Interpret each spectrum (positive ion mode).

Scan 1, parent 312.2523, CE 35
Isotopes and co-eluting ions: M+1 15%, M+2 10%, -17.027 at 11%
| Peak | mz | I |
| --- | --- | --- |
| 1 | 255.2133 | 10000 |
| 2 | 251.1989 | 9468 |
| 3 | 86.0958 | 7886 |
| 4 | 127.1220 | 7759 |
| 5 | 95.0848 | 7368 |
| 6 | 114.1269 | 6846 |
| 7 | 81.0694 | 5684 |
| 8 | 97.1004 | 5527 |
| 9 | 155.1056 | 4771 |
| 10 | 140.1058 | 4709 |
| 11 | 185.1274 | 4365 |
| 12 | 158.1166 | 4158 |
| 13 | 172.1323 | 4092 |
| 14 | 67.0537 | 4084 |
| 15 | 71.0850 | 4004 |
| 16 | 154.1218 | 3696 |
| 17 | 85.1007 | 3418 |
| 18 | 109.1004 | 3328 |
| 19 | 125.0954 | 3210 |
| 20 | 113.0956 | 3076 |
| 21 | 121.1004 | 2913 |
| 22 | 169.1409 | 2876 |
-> Best ion formula, uncertain: C18H34NO3+. Possibly formed in the source. Estimated probability 0.63. Retention 2.9 min.
Assigned peaks: 251.1989 C16H27O2+ loss of C2H7NO; 172.1323 C9H18NO2+; 158.1166 C8H16NO2+; 155.1056 C9H15O2+; 154.1218 C9H16NO+; 140.1058 C8H14NO+; 125.0954 C8H13O+; 121.1004 C9H13+; 114.1269 C7H16N+; 113.0956 C7H13O+; 109.1004 C8H13+; 97.1004 C7H13+; 95.0848 C7H11+; 86.0958 C5H12N+; 85.1007 C6H13+; 81.0694 C6H9+; 71.0850 C5H11+; 67.0537 C5H7+

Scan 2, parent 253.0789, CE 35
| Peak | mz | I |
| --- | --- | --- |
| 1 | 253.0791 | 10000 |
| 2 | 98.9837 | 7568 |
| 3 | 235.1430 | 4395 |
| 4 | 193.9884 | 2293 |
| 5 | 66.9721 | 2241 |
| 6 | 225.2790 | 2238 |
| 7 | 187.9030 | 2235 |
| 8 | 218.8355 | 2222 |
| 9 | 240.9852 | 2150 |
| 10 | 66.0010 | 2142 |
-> Composition C9H14N2NaO5+; not identified further. This ion alone may not settle the call. The spectrum may be mixed. Retention 3.0 min.

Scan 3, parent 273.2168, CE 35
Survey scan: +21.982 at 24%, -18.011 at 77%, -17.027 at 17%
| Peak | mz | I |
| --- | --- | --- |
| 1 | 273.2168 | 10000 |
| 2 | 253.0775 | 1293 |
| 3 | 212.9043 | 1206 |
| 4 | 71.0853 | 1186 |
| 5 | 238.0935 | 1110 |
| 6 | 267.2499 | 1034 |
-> Composition C14H29N2O3+; not identified further. A better scan would help confirm this. Retention 3.1 min.

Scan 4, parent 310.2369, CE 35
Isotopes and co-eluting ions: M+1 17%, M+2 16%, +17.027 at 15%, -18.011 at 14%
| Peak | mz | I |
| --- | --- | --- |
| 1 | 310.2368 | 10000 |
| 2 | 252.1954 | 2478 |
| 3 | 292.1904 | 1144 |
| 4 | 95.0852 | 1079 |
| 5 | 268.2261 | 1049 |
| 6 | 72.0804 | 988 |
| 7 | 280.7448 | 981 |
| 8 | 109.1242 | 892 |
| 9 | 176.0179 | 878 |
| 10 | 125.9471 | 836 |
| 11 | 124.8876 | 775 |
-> Best ion formula, uncertain: C18H32NO3+. Estimated probability 0.82. Retention 3.0 min.
Possible structures for C18H31NO3 [M+H]+ (probability): CN(C)CCOC(=O)CC1(C2CCC(O)CC2)C=CCCC1: 0.12; CC(C)NCC1C(=O)OC2CC(C)C3CCC(O)C3(C)CC21: 0.04; something else: 0.84
Assigned peaks: 310.2368 C18H32NO3+ (precursor); 268.2261 C16H30NO2+ loss of C2H2O; 252.1954 C15H26NO2+ loss of C3H6O; 95.0852 C7H11+; 72.0804 C4H10N+

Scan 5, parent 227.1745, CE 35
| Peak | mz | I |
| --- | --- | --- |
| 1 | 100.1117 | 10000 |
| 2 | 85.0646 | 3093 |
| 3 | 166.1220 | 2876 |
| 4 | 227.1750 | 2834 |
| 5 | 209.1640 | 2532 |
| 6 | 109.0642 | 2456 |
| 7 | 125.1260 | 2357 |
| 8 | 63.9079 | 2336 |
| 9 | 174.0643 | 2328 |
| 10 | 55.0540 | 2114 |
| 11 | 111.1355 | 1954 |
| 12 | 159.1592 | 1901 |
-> Best ion formula, uncertain: C12H23N2O2+. Estimated probability 0.74. Retention 2.9 min.
Assigned peaks: 227.1750 C12H23N2O2+ (precursor); 209.1640 C12H21N2O+ loss of H2O; 166.1220 C10H16NO+ loss of C2H7NO; 109.0642 C7H9O+; 100.1117 C6H14N+; 85.0646 C5H9O+; 55.0540 C4H7+

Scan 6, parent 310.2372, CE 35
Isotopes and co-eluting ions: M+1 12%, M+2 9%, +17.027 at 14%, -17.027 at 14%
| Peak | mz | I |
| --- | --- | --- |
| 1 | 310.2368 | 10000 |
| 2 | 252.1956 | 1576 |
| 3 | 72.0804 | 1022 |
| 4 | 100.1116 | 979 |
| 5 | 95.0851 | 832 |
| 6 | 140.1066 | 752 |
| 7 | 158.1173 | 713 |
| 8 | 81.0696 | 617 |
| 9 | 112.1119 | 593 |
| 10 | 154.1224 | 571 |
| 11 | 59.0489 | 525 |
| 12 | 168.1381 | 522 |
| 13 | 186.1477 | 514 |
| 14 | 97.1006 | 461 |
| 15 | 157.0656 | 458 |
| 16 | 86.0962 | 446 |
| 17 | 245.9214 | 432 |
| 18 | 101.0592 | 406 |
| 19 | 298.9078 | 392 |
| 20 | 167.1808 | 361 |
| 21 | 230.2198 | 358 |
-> Best ion formula, uncertain: C18H32NO3+. Estimated probability 0.81. Retention 2.9 min.
Assigned peaks: 310.2368 C18H32NO3+ (precursor); 252.1956 C15H26NO2+ loss of C3H6O; 186.1477 C10H20NO2+; 168.1381 C10H18NO+; 158.1173 C8H16NO2+; 154.1224 C9H16NO+; 140.1066 C8H14NO+; 112.1119 C7H14N+; 101.0592 C5H9O2+; 100.1116 C6H14N+; 97.1006 C7H13+; 95.0851 C7H11+; 86.0962 C5H12N+; 81.0696 C6H9+; 72.0804 C4H10N+; 59.0489 C3H7O+

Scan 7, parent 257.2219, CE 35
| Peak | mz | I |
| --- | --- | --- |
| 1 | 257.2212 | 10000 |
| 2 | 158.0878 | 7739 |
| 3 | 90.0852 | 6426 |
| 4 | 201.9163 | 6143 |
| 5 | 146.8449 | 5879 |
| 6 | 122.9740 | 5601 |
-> Best ion formula, uncertain: C14H29N2O2+. A better scan would help confirm this. Much of the strong signal is not assigned to this ion. Retention 2.9 min.

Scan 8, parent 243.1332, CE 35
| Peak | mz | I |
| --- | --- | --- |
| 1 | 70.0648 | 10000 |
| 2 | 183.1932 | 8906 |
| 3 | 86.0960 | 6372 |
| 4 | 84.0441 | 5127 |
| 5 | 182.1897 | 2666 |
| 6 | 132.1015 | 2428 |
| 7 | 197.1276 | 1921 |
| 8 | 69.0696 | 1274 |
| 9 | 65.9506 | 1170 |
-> Ion C11H19N2O4+, likely [M+H]+ of C11H18N2O4; structure open. Estimated probability 0.86. The spectrum may be mixed. Retention 3.1 min.
Assigned peaks: 197.1276 C10H17N2O2+ loss of CH2O2; 132.1015 C6H14NO2+; 86.0960 C5H12N+; 84.0441 C4H6NO+; 70.0648 C4H8N+; 69.0696 C5H9+

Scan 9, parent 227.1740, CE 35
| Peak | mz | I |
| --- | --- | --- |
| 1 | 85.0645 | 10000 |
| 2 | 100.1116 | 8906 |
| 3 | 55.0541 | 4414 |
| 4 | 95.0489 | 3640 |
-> Composition C12H23N2O2+; not identified further. A better scan would help confirm this. Estimated probability 0.91. The spectrum may be mixed. Retention 2.9 min.
Possible structures for C12H22N2O2 [M+H]+ (probability): 1,8-diazacyclotetradecane-2,7-dione, O=C1CCCCC(=O)NCCCCCCN1: 0.11; CCC(CC)C(N)C1C=C(C(=O)O)CC1N: 0.04; something else: 0.85
Assigned peaks: 100.1116 C6H14N+; 95.0489 C6H7O+; 85.0645 C5H9O+; 55.0541 C4H7+

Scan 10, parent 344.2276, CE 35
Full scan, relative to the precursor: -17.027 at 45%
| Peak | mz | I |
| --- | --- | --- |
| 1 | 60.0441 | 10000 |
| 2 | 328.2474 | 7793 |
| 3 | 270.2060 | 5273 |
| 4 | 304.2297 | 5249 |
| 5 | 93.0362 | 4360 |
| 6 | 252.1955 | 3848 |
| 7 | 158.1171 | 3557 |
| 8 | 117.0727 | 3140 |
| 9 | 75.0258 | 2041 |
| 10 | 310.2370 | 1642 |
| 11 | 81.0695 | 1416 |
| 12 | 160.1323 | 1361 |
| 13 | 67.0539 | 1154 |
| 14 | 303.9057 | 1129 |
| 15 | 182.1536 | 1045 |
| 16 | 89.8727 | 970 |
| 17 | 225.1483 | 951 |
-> No formula scored well. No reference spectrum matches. Retention 3.0 min.

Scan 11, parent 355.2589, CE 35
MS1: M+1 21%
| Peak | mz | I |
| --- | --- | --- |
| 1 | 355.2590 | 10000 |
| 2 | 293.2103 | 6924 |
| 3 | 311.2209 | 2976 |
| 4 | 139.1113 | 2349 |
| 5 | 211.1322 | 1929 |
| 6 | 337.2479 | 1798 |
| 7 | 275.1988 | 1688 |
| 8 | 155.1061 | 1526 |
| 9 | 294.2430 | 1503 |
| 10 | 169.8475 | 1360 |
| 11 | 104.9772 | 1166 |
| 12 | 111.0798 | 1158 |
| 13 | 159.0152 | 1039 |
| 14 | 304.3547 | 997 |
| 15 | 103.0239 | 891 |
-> Neutral losses: H2O to 337.2479. Candidate ion formulas, none certain: C19H35N2O4+ 0.89. If right, neutral C19H34N2O4, [M+H]+. Assuming C19H35N2O4+: fragments: 337.2479 C19H33N2O3+, 311.2209 C18H31O4+, 293.2103 C18H29O3+, 275.1988 C18H27O2+, 211.1322 C12H19O3+, 155.1061 C9H15O2+, 139.1113 C9H15O+, 111.0798 C7H11O+. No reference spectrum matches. Retention 3.1 min.

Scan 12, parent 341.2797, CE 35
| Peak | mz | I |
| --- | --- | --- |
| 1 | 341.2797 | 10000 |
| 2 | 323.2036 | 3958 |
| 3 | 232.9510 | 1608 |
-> Composition C19H37N2O3+; not identified further. A better scan would help confirm this. Retention 2.9 min.

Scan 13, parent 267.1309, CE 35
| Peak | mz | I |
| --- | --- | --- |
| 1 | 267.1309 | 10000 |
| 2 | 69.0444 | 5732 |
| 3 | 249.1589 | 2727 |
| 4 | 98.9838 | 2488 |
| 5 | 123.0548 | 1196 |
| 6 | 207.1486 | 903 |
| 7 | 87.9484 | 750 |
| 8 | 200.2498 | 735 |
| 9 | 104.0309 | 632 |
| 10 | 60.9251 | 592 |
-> Best ion formula, uncertain: C11H20N2NaO4+. A better scan would help confirm this. Estimated probability 0.87. The spectrum may be mixed. Retention 3.0 min.
Assigned peaks: 267.1309 C11H20N2NaO4+ (precursor); 123.0548 C6H7N2O+; 69.0444 C3H5N2+

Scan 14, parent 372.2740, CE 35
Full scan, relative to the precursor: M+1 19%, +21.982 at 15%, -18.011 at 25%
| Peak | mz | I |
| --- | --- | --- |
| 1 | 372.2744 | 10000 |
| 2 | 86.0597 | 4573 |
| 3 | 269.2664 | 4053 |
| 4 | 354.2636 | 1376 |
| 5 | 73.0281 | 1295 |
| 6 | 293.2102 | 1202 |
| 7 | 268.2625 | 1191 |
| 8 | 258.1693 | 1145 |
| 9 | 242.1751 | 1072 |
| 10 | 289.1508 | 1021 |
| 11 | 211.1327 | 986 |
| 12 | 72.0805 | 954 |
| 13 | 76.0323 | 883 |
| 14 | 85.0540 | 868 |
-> Best ion formula, uncertain: C20H38NO5+. Estimated probability 0.74. Retention 3.0 min.
Assigned peaks: 372.2744 C20H38NO5+ (precursor); 354.2636 C20H36NO4+ loss of H2O; 293.2102 C18H29O3+ loss of C2H9NO2; 268.2625 C17H34NO+; 258.1693 C13H24NO4+; 242.1751 C13H24NO3+; 211.1327 C12H19O3+; 86.0597 C4H8NO+; 73.0281 C3H5O2+; 72.0805 C4H10N+

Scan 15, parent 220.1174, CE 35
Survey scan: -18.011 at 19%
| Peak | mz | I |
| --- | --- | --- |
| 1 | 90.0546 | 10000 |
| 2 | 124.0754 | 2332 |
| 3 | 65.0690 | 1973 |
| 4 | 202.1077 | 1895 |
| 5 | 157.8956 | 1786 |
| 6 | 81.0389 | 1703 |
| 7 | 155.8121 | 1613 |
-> [M+H]+ of C9H17NO5; best candidate, uncertain: pantothenic acid, CC(C)(CO)C(O)C(=O)NCCC(=O)O. Estimated probability 0.61. Retention 3.0 min.
Possible structures for C9H17NO5 [M+H]+ (probability): pantothenic acid, CC(C)(CO)C(O)C(=O)NCCC(=O)O: 0.61; COC(=O)CNC(=O)C(O)C(C)(C)CO: 0.03; something else: 0.36
Assigned peaks: 124.0754 C7H10NO+ loss of C2H8O4; 90.0546 C3H8NO2+

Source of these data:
Organism: Homo sapiens
MS platform: Obitrap ID-X Tribrid
Decomposition stage: Skeletonised
Clinical group: deceased body donor
Material: tibial bone
Method: HILIC, positive ESI, metabolomics
Time: 872 days post-mortem
Project: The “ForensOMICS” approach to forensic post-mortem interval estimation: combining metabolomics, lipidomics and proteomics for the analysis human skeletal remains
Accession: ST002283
